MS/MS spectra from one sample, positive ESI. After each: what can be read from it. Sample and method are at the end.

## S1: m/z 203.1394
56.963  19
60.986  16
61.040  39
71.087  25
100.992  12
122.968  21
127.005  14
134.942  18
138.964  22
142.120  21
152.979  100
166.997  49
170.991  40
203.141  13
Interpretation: Tentative composition C9H19N2O3+. A better scan would help confirm this. Some main peaks are unassigned, so the spectrum may be mixed. Observed at 454 s.

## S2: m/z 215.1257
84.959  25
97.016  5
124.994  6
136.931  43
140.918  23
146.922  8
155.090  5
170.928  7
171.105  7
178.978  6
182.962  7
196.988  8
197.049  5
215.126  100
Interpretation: Tentative composition C9H20NaO4+. Another ion of the same compound would help confirm this. Observed at 456 s.

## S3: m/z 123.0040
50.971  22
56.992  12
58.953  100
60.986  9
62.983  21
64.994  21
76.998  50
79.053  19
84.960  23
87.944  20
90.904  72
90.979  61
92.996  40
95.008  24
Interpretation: Losses from the precursor: CO to 95.008, CH2O2 to 76.998, C2H4O2 to 62.983. No confident formula. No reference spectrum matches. Observed at 458 s.

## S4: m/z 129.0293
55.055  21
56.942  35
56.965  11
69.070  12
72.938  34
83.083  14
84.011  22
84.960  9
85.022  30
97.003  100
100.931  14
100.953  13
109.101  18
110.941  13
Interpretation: Reads as inorganic or metal-containing ion. A better scan would help confirm this. Observed at 460 s.

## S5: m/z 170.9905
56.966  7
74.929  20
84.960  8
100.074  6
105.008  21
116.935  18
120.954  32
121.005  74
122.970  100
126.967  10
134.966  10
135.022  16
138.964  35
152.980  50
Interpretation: Reads as inorganic or metal-containing ion. Observed at 460 s.

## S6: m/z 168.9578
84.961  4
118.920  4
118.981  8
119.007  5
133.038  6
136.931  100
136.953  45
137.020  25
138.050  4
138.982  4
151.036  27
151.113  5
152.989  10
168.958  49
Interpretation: Reads as inorganic or metal-containing ion. A better scan would help confirm this. Observed at 462 s.

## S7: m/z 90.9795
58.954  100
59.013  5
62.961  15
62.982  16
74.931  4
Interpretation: Reads as inorganic or metal-containing ion. Observed at 464 s.

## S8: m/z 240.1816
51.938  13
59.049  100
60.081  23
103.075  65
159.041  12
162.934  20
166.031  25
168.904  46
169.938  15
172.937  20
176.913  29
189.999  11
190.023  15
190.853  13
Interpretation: Tentative composition C10H26NO5+. Some main peaks are unassigned, so the spectrum may be mixed. Observed at 464 s.

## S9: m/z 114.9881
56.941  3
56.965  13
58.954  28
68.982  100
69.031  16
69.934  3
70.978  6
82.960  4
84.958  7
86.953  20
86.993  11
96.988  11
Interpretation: Reads as inorganic or metal-containing ion. Observed at 465 s.

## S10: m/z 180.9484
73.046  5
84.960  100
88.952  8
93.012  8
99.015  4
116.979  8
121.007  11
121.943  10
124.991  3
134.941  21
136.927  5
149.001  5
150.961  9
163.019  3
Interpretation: Reads as inorganic or metal-containing ion. Observed at 466 s.

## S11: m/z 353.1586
111.007  6 C5H3O3+
167.065  7
177.122  4
209.079  11 C9H14NaO4+ (C7H12O3 lost)
210.085  5
247.135  12
249.152  5
252.885  5
265.142  71 C13H22NaO4+ (C3H4O3 lost)
275.083  5
285.012  5
291.158  12 C15H24NaO4+ (CH2O3 lost)
294.313  5
353.158  100 C16H26NaO7+ precursor
Interpretation: Ion C16H26NaO7+, likely [M+Na]+ of C16H26O7; structure open. A better scan would help confirm this. Observed at 466 s.

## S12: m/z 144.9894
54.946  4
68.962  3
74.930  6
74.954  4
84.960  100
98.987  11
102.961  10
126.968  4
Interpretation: Reads as inorganic or metal-containing ion. Observed at 475 s.

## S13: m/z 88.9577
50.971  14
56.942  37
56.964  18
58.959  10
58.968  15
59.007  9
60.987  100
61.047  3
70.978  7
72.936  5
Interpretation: Reads as inorganic or metal-containing ion. Observed at 477 s.

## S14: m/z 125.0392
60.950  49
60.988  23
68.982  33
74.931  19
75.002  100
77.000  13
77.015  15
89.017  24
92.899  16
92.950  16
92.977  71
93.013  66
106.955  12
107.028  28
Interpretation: Reads as aluminium adduct ion (AlC2H10O4+). Observed at 478 s.

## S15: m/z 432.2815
87.043  6 C4H7O2+
89.060  100 C4H9O2+
133.087  73 C6H13O3+
177.114  16 C8H17O4+
221.137  4
415.254  7 C18H39O10+ (NH3 lost)
Interpretation: [M+NH4]+ of C18H38O10, probably Nonaethylene glycol, OCCOCCOCCOCCOCCOCCOCCOCCOCCO. Likely class: Organooxygen compounds. Observed at 479 s.
Ranked candidates for C18H38O10 [M+NH4]+: Nonaethylene glycol, OCCOCCOCCOCCOCCOCCOCCOCCOCCO: 88%; none of these: 12%

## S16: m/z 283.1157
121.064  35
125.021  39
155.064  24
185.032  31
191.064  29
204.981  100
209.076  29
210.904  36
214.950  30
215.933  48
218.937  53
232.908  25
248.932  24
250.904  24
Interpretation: No confident formula. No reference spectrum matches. Observed at 480 s.

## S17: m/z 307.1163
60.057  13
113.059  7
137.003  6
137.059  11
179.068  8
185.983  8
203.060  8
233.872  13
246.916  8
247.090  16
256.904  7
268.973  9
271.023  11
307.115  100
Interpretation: Tentative composition C14H20NaO6+. Observed at 482 s.

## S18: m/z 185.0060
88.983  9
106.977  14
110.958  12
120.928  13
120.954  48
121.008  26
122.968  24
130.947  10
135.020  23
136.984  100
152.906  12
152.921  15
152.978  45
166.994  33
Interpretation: Reads as inorganic or metal-containing ion. Observed at 483 s.

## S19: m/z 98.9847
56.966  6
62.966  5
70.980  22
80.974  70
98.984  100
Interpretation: Reads as inorganic or metal-containing ion. Observed at 485 s.

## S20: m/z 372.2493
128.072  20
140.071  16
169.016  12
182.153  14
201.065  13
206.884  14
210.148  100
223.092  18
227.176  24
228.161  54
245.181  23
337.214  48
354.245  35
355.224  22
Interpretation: Formula candidates: C18H34N3O5+ (score 0.51, explains 53%). Top candidate: [M+H]+ of C18H33N3O5. If C18H34N3O5+: fragments: 355.224 C18H31N2O5+, 337.214 C18H29N2O4+, 228.161 C12H22NO3+, 227.176 C12H23N2O2+, 210.148 C12H20NO2+, 182.153 C11H20NO+, 140.071 C7H10NO2+. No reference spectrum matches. Observed at 486 s.

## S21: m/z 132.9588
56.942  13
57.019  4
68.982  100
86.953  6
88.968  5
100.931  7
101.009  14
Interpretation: Reads as inorganic or metal-containing ion. Observed at 487 s.

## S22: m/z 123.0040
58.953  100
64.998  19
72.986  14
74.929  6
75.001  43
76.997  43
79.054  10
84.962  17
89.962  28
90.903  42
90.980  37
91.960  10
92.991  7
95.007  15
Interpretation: Losses from the precursor: CH2O2 to 76.997, CH4S to 75.001. No confident formula. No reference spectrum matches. Observed at 489 s.

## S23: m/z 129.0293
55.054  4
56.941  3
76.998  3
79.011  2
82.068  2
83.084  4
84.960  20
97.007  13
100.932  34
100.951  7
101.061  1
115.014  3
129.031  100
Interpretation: Reads as inorganic or metal-containing ion. A better scan would help confirm this. Observed at 491 s.

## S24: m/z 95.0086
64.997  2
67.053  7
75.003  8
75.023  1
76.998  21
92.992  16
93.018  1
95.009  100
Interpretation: Losses from the precursor: H2O to 76.998, HF to 75.003, CH2O to 64.997. No confident formula. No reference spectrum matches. Observed at 492 s.

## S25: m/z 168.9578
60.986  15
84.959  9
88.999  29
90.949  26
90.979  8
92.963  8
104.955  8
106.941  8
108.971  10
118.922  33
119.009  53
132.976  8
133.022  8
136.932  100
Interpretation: Reads as inorganic or metal-containing ion. Observed at 495 s.

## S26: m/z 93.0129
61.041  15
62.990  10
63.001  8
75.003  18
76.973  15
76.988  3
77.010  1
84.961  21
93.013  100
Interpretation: Losses from the precursor: H2O to 75.003, CH2O to 63.001. No confident formula. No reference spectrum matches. Observed at 496 s.

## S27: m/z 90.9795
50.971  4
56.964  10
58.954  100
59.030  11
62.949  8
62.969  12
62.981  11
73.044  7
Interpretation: Reads as inorganic or metal-containing ion. Observed at 497 s.

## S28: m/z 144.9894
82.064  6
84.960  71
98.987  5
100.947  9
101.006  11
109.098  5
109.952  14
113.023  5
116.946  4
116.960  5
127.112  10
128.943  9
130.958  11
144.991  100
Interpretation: Reads as inorganic or metal-containing ion. A better scan would help confirm this. Observed at 499 s.

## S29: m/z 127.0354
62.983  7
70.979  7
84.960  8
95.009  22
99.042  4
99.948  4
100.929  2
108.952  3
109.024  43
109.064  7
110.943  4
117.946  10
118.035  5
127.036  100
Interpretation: Reads as magnesium adduct ion (MgC3H7N2O2+). A better scan would help confirm this. Observed at 506 s.

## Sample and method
Sample origin: Mus musculus
Acquired on: 6545 Q-TOF LC/MS
Study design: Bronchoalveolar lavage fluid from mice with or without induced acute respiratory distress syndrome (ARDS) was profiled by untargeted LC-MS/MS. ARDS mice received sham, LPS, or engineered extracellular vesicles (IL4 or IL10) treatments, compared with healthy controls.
Latitude and longitude as deposited: 40.00 N, 83.02 W
Health: healthy
Material: bronchoalveolar lavage fluid
Extract: chloroform-methanol-water (1:3:1)
Treatment: no ARDS, untreated
Study: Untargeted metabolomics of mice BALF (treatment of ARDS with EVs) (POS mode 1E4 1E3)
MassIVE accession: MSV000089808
